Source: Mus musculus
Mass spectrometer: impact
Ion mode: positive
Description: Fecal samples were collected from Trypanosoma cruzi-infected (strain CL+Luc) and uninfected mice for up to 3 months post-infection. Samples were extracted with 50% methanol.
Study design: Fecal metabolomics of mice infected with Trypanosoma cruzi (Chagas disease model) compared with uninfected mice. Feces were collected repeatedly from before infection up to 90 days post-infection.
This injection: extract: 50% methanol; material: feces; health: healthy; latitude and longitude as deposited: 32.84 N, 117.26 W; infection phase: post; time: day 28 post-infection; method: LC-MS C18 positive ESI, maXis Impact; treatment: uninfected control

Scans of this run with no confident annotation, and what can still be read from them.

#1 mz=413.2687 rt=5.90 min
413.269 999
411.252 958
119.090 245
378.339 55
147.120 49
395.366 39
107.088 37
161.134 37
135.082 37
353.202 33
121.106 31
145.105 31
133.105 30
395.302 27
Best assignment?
The ion is C24H38NaO4+. This scan alone may not settle the call.

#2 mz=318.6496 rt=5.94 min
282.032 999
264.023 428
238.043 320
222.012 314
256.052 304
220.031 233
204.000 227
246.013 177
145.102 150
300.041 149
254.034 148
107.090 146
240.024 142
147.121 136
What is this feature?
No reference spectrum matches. Formula: undetermined.

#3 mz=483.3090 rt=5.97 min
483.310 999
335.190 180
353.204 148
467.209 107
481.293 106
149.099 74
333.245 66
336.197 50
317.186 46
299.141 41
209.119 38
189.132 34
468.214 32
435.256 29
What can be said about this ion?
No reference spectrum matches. Formula: undetermined.

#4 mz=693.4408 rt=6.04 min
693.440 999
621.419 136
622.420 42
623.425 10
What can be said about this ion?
C33H66NaO13+; most likely C33H66O13 as [M+Na]+. No structure assigned. Another ion of the same compound would help confirm this. Estimated probability 0.87.

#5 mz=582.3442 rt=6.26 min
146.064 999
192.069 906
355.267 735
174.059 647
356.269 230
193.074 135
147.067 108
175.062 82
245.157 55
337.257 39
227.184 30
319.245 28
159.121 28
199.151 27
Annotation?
The ion is C34H48NO7+. This scan alone may not settle the call. Much of the strong signal is not assigned to this ion.

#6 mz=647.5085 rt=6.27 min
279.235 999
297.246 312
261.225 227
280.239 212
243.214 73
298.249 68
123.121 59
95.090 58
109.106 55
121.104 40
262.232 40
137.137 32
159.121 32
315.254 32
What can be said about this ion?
Ion formula probably C36H71O9+. Estimated probability 0.57.
Peak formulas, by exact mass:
243.214 = C18H27+
279.235 = C18H31O2+
297.246 = C18H33O3+

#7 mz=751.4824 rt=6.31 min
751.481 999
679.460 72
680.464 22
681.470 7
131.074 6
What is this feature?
Ion formula probably C36H72NaO14+. Another ion of the same compound would help confirm this. Estimated probability 0.77.

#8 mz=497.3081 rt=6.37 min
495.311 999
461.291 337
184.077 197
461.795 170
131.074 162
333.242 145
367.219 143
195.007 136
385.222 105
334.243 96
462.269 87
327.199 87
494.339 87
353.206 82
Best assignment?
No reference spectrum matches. Formula: undetermined. Neutral losses: 2 H2O to 461.291.

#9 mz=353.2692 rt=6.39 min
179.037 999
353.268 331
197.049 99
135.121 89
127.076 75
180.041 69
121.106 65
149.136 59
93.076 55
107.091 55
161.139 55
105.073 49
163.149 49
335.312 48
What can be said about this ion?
Ion formula probably C21H37O4+. This scan alone may not settle the call. Much of the strong signal is not assigned to this ion.

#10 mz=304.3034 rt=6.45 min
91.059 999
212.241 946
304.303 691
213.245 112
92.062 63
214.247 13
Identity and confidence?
Ion formula probably C21H38N+. This scan alone may not settle the call. Much of the strong signal is not assigned to this ion.

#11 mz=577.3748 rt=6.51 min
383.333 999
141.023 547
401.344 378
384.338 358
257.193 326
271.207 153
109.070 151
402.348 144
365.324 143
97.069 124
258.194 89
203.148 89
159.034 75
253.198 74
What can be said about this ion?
C33H53O8+; most likely C33H52O8 as [M+H]+. No structure assigned. Likely class: Steroids and steroid derivatives. Estimated probability 0.87.
Peak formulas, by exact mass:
253.198 = C19H25+
257.193 = C18H25O+
271.207 = C19H27O+
365.324 = C27H41+
383.333 = C27H43O+
401.344 = C27H45O2+

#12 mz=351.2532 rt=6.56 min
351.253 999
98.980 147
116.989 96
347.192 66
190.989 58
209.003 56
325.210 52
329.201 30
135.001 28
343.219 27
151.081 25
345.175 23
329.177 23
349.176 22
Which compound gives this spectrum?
Ion formula probably C19H36NaO4+. Another ion of the same compound would help confirm this.

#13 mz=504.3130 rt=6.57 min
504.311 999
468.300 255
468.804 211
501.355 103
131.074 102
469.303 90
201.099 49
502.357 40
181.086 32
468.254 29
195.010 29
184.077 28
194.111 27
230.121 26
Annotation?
Ion formula probably C25H47NO7P+. May be an in-source fragment.

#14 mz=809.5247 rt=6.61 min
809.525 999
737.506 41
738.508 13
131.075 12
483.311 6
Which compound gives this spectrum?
C39H78NaO15+; most likely C39H78O15 as [M+Na]+. No structure assigned. Another ion of the same compound would help confirm this. Estimated probability 0.70.

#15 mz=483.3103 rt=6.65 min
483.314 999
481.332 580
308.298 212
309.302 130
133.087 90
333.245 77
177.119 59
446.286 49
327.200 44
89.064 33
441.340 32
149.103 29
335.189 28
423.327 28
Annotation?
The ion is C28H44NaO5+. Another ion of the same compound would help confirm this.

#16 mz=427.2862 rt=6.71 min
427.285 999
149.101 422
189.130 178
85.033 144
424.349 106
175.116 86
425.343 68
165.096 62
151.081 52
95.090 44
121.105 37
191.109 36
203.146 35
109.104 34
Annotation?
Ion formula probably C25H40NaO4+. Another ion of the same compound would help confirm this.

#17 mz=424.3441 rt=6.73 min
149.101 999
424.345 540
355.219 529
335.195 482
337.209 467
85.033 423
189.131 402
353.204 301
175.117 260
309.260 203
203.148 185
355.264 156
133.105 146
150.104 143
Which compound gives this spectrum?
Ion formula probably C25H46NO4+. This scan alone may not settle the call. Much of the strong signal is not assigned to this ion.

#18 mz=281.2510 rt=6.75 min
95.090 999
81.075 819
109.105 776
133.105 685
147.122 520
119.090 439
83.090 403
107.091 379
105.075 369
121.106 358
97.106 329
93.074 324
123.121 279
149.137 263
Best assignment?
The ion is C18H33O2+. Much of the strong signal is not assigned to this ion.

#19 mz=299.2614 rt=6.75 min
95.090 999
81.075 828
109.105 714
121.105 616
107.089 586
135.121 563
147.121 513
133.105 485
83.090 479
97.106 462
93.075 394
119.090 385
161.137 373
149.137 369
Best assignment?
Ion formula probably C18H35O3+. This scan alone may not settle the call. Much of the strong signal is not assigned to this ion.

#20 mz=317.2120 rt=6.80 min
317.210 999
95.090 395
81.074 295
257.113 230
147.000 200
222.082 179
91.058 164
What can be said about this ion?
The ion is C20H29O3+. This scan alone may not settle the call. Much of the strong signal is not assigned to this ion.

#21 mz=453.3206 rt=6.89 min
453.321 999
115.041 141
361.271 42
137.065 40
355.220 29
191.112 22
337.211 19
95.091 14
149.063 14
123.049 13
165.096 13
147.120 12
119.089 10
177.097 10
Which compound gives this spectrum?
C24H46NaO6+; most likely C24H46O6 as [M+Na]+. No structure assigned. This scan alone may not settle the call. Estimated probability 0.88.
Peak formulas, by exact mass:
115.041 = C5H7O3+
361.271 = C21H38NaO3+ loss of C3H8O3
453.321 = C24H46NaO6+ (precursor)

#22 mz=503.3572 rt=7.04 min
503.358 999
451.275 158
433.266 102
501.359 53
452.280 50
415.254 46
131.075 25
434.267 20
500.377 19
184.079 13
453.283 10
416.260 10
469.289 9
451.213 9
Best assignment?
Ion formula probably C25H52NaO8+. Another ion of the same compound would help confirm this.

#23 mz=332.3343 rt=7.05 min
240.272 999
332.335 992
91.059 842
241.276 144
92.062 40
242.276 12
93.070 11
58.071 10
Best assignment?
The ion is C23H42N+. This scan alone may not settle the call. Much of the strong signal is not assigned to this ion.

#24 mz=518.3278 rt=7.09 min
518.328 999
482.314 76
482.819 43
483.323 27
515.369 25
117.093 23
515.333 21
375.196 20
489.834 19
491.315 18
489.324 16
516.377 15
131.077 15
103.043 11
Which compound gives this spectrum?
Ion formula probably C26H49NO7P+. This scan alone may not settle the call.

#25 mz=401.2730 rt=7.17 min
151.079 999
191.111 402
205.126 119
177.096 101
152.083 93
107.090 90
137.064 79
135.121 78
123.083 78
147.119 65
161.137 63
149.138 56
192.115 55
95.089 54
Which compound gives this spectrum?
Ion formula probably C25H37O4+. This scan alone may not settle the call. Much of the strong signal is not assigned to this ion.

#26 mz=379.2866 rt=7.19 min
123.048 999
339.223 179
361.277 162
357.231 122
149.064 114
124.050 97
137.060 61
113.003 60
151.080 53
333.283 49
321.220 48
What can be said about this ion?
C23H39O4+; most likely C23H38O4 as [M+H]+. No structure assigned. Much of the strong signal is not assigned to this ion.

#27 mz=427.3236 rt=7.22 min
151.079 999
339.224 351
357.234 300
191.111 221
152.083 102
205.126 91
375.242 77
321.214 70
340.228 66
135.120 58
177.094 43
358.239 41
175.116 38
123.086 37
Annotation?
C28H43O3+; most likely C28H42O3 as [M+H]+. No structure assigned. Much of the strong signal is not assigned to this ion.

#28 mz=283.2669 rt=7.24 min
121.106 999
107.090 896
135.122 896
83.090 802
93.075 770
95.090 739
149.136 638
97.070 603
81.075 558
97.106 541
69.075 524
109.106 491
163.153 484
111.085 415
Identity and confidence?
Ion formula probably C18H35O2+. This scan alone may not settle the call. Much of the strong signal is not assigned to this ion.

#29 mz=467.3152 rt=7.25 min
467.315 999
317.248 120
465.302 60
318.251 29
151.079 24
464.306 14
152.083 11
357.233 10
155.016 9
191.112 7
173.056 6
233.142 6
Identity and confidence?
Ion formula probably C28H44NaO4+. This scan alone may not settle the call.
